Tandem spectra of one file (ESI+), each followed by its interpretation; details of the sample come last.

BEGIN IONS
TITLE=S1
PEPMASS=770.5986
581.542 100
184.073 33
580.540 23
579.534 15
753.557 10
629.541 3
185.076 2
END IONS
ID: A weak lead: PC O-36:4, C44H82NO7P, [M+H]+. The selected precursor is its M+2 isotope peak. RT = 382 s

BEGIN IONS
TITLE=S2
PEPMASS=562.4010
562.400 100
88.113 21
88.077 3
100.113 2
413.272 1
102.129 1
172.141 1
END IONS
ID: Fragments with one fitting formula: 100.113 C6H14N+, 88.113 C5H14N+, 88.077 C4H10NO+. No confident formula. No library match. RT = 782 s

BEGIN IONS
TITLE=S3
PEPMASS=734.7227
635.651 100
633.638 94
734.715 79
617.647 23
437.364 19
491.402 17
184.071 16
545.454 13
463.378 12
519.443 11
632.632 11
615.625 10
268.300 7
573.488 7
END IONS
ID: Candidate ion formulas, none certain: C51H92NO+ (score 0.19, explains 45%). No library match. RT = 531 s

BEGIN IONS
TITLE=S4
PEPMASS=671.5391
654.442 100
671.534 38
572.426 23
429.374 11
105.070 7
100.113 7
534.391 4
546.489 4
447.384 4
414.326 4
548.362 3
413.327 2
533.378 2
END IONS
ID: Fragments with one fitting formula: 105.070 C8H9+, 100.113 C6H14N+. No confident formula. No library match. RT = 338 s

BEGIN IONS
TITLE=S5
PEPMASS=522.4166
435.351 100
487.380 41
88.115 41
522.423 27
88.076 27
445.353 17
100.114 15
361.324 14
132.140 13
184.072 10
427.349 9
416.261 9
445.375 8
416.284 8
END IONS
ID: Losses from the precursor: H2O + NH3 to 487.380. Fragments with one fitting formula: 88.076 C4H10NO+. No confident formula. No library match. RT = 270 s

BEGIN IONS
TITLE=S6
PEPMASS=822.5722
822.561 100 C46H81NO9P+ precursor
804.551 39 C46H79NO8P+ (loss of H2O)
184.074 13 C5H15NO4P+
763.485 2
639.494 1
END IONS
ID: Likely the lipid PC 38:6;O (C46H80NO9P, [M+H]+). RT = 273 s

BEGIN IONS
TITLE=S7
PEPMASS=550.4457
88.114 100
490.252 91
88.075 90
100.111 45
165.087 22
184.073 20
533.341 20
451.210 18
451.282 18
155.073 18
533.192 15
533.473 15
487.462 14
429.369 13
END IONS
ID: Fragments with one fitting formula: 100.111 C6H14N+, 88.075 C4H10NO+. No confident formula. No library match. RT = 301 s

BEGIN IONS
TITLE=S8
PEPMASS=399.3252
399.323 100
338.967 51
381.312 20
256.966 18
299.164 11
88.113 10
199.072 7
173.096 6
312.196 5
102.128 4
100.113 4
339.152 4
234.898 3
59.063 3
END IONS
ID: Fragments with one fitting formula: 102.128 C6H16N+, 88.113 C5H14N+. No confident formula. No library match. RT = 953 s

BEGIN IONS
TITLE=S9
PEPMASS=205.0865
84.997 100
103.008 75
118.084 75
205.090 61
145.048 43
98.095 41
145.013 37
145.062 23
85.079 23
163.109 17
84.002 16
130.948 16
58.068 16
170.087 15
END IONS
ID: Likely calcium adduct ion: CaC6H17N2O3+. This scan alone may not settle the call. RT = 1079 s

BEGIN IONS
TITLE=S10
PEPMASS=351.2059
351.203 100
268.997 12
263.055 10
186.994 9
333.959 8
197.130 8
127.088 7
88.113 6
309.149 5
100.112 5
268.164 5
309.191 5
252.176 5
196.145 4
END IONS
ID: Fragments with one fitting formula: 100.112 C6H14N+, 88.113 C5H14N+. No confident formula. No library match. RT = 739 s

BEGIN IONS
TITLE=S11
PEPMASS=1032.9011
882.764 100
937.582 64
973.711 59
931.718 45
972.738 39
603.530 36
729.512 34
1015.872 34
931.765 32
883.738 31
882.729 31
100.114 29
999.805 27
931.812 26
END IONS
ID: Tentative composition C67H118NO6+. This scan alone may not settle the call. RT = 631 s

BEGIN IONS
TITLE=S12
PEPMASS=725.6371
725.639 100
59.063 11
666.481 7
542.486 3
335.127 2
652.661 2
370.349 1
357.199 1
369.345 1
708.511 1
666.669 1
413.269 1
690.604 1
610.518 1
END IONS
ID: Tentative composition C43H85N2O6+. Another ion of the same compound would help confirm this. RT = 546 s

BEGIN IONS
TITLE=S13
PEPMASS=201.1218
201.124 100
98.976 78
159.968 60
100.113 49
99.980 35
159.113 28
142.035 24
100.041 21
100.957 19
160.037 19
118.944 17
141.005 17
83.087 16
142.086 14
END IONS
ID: Fragments with one fitting formula: 100.113 C6H14N+. No confident formula. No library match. RT = 1059 s

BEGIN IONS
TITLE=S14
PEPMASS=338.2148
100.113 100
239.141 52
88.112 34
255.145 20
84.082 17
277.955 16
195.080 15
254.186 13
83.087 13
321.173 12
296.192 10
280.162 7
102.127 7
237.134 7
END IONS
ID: Fragments with one fitting formula: 102.127 C6H16N+, 100.113 C6H14N+, 88.112 C5H14N+. No confident formula. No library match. RT = 911 s

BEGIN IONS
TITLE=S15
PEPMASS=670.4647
653.440 100 C40H61O7+ (loss of NH3)
670.464 73 C40H64NO7+ precursor
533.387 34
413.326 21 C24H45O5+
119.086 19 C9H11+
515.376 10 C32H51O5+
385.298 8
519.368 6 C31H51O6+
267.270 6
635.512 3
571.521 3
249.256 3
105.070 3
129.052 2
END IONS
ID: Tentative composition C40H64NO7+. RT = 323 s

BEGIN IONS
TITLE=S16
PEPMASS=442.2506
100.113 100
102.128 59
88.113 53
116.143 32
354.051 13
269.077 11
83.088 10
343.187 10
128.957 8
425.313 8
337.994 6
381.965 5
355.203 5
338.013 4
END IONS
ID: Fragments with one fitting formula: 116.143 C7H18N+, 102.128 C6H16N+, 100.113 C6H14N+, 88.113 C5H14N+. No confident formula. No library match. RT = 796 s

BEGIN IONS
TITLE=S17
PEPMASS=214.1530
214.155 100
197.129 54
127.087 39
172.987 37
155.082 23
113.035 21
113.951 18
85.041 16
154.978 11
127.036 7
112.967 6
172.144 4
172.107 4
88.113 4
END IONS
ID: Fragments with one fitting formula: 88.113 C5H14N+. No confident formula. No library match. RT = 919 s

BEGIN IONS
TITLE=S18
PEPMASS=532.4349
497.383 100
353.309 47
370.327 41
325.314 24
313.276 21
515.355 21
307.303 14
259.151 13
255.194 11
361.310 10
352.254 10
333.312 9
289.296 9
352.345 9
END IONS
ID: No confident formula. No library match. RT = 249 s

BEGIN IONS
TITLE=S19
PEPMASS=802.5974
802.586 100
184.073 14 C5H15NO4P+
782.562 11
478.326 1
527.332 1 C25H52O9P+
526.308 1
528.333 1 C24H51NO9P+
674.444 1 C35H65NO9P+
185.076 1
783.572 1
479.326 1
673.918 1
758.561 1
674.415 1
END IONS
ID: Likely the lipid PC 36:2;O (C44H84NO9P, [M+H]+). This scan alone may not settle the call. RT = 370 s

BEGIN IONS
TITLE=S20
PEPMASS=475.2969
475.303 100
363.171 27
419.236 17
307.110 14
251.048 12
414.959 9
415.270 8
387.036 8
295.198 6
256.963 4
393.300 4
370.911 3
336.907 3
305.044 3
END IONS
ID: Losses from the precursor: C4H8 to 419.236. No confident formula. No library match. RT = 1013 s

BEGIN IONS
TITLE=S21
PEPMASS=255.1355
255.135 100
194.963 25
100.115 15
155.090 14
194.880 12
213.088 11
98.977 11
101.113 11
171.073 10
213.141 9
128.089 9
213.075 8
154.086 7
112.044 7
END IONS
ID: Losses from the precursor: C3H6 to 213.088. No confident formula. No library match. RT = 1083 s

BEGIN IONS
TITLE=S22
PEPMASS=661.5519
369.352 100 C27H45+
643.639 54
661.555 36 C45H73O3+ precursor
293.211 24 C18H29O3+
292.303 14
293.302 8
264.267 6
642.642 5
275.200 5 C18H27O2+
562.386 3
265.265 3
219.172 3
562.401 3
445.367 3
END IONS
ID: Tentative composition C45H73O3+. This scan alone may not settle the call. RT = 552 s

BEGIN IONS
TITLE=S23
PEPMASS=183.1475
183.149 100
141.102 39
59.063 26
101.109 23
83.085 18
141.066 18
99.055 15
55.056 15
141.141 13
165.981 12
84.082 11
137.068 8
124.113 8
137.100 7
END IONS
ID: Fragments with one fitting formula: 99.055 C4H7N2O+, 83.085 C6H11+. No confident formula. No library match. RT = 731 s

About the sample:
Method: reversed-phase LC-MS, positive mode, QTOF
Run type: pooled QC
Dataset: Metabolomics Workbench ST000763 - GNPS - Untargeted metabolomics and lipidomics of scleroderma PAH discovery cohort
